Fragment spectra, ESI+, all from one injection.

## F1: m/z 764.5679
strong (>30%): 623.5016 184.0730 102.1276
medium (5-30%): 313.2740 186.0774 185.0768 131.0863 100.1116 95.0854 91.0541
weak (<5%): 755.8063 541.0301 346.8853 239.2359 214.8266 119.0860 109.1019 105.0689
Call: Fragments with one fitting formula: 102.1276 C6H16N+, 100.1116 C6H14N+, 95.0854 C7H11+, 91.0541 C7H7+. No formula scored well. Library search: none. Eluted at 80.9 min.

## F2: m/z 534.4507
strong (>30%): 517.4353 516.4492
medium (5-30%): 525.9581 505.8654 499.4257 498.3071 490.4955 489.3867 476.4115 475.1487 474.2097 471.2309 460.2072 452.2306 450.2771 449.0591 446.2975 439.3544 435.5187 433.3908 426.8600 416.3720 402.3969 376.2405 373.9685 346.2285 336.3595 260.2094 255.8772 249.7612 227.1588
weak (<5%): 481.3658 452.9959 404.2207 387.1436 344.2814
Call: Best ion formula, uncertain: C33H60NO4+. Some main peaks are unassigned, so the spectrum may be mixed. Eluted at 80.9 min.

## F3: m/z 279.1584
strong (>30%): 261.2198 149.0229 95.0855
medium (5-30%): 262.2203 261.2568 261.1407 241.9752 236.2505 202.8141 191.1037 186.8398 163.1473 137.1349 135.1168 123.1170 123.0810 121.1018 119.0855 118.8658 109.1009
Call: Ion C16H23O4+, likely [M+H]+ of C16H22O4; structure open. This scan alone may not settle the call. Eluted at 80.9 min.
Assigned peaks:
- m/z 163.1473 C12H19+
- m/z 149.0229 C8H5O3+
- m/z 135.1168 C10H15+
- m/z 123.1170 C9H15+
- m/z 123.0810 C8H11O+
- m/z 121.1018 C9H13+
- m/z 119.0855 C9H11+
- m/z 109.1009 C8H13+
- m/z 95.0855 C7H11+
Chance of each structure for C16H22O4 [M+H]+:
- Dibutyl phthalate, CCCCOC(=O)c1ccccc1C(=O)OCCCC: 0.30
- Diisobutyl phthalate, CC(C)COC(=O)c1ccccc1C(=O)OCC(C)C: 0.06
- something else: 0.64

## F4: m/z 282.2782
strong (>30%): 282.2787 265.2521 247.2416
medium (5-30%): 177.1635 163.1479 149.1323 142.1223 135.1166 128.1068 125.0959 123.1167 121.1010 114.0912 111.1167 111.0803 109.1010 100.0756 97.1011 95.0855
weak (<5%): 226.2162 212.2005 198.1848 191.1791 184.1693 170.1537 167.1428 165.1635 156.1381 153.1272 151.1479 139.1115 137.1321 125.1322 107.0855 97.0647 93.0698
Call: A weak lead: FA 18:1 amide, C18H35NO, [M+H]+. Eluted at 80.9 min.
Assigned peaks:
- m/z 282.2787 C18H36NO+ (precursor)
- m/z 265.2521 C18H33O+
- m/z 247.2416 C18H31+
- m/z 226.2162 C14H28NO+
- m/z 212.2005 C13H26NO+
- m/z 198.1848 C12H24NO+
- m/z 184.1693 C11H22NO+
- m/z 170.1537 C10H20NO+
- m/z 167.1428 C11H19O+
- m/z 165.1635 C12H21+
- m/z 156.1381 C9H18NO+
- m/z 153.1272 C10H17O+
- m/z 151.1479 C11H19+
- m/z 149.1323 C11H17+
- m/z 142.1223 C8H16NO+
- m/z 139.1115 C9H15O+
- m/z 137.1321 C10H17+
- m/z 135.1166 C10H15+
- m/z 128.1068 C7H14NO+
- m/z 125.1322 C9H17+
- m/z 125.0959 C8H13O+
- m/z 123.1167 C9H15+
- m/z 121.1010 C9H13+
- m/z 114.0912 C6H12NO+
- m/z 111.1167 C8H15+
- m/z 111.0803 C7H11O+
- m/z 109.1010 C8H13+
- m/z 107.0855 C8H11+
- m/z 100.0756 C5H10NO+
- m/z 97.1011 C7H13+
- m/z 97.0647 C6H9O+
- m/z 95.0855 C7H11+
- m/z 93.0698 C7H9+

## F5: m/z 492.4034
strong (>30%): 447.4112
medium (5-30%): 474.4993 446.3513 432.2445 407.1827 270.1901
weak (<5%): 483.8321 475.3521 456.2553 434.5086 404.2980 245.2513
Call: Best ion formula, uncertain: C30H54NO4+. This scan alone may not settle the call. Eluted at 81.0 min.

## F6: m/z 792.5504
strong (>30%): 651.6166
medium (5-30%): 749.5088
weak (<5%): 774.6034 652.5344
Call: The ion is C45H79NO8P+. This scan alone may not settle the call. Some main peaks are unassigned, so the spectrum may be mixed. Eluted at 81.0 min.

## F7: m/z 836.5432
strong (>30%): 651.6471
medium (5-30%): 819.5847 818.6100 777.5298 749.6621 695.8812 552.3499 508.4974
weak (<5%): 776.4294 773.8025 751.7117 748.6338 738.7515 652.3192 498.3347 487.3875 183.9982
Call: Best ion formula, uncertain: C46H79NO10P+. This scan alone may not settle the call. Eluted at 81.1 min.

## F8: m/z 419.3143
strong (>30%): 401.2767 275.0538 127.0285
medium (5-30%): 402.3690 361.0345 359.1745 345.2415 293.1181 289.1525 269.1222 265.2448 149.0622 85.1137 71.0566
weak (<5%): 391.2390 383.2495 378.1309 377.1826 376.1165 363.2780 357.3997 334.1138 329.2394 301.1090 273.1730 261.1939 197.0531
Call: Best ion formula, uncertain: C26H43O4+. This scan alone may not settle the call. Some main peaks are unassigned, so the spectrum may be mixed. Eluted at 81.1 min.

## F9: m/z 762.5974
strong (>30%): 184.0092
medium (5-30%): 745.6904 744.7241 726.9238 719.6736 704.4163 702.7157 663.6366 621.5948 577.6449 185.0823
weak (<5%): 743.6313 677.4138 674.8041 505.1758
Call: Best ion formula, uncertain: C42H85NO8P+. Eluted at 81.1 min.

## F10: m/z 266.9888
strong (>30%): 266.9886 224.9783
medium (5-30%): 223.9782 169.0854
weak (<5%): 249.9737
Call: Reads as inorganic or metal-containing ion. Eluted at 81.2 min.

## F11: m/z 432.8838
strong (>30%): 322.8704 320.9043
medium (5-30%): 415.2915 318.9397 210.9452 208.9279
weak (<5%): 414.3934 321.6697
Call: Reads as inorganic or metal-containing ion. This scan alone may not settle the call. Eluted at 81.3 min.

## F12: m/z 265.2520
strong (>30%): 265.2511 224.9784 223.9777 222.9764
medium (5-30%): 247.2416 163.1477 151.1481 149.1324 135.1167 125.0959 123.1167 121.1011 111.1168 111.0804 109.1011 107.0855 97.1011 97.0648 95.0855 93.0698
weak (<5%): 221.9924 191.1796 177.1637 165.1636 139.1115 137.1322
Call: The ion is C18H33O+. Eluted at 81.3 min.

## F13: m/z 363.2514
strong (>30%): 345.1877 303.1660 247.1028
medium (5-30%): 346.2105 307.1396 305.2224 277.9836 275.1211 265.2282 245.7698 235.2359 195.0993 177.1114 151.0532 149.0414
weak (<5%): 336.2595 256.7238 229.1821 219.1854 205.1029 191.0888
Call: The ion is C22H35O4+. This scan alone may not settle the call. Some main peaks are unassigned, so the spectrum may be mixed. Eluted at 81.3 min.

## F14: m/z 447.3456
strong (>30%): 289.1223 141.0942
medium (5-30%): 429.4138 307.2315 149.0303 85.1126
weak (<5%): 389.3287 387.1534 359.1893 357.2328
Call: Best ion formula, uncertain: C28H47O4+. Some main peaks are unassigned, so the spectrum may be mixed. Eluted at 81.4 min.

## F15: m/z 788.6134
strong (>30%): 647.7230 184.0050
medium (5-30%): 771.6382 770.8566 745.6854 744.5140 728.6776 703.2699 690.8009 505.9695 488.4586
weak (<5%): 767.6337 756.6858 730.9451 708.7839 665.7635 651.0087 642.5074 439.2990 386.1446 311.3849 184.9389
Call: Best ion formula, uncertain: C44H87NO8P+. Eluted at 81.4 min.

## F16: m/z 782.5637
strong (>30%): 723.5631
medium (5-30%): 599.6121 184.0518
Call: The ion is C42H82NNaO8P+. This scan alone may not settle the call. Eluted at 81.5 min.

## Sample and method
Organism: Mus musculus
Instrument: LTQ Orbitrap Velos
Treatment: mock (PBS)
Material: brain cortex
Extract: MPLEx chloroform/methanol, lipid phase
Strain: C57BL/6J
Method: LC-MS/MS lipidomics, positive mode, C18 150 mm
Time: 1 days
Study: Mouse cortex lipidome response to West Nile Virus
Tags: omics, lipidomics, WNV
Accession: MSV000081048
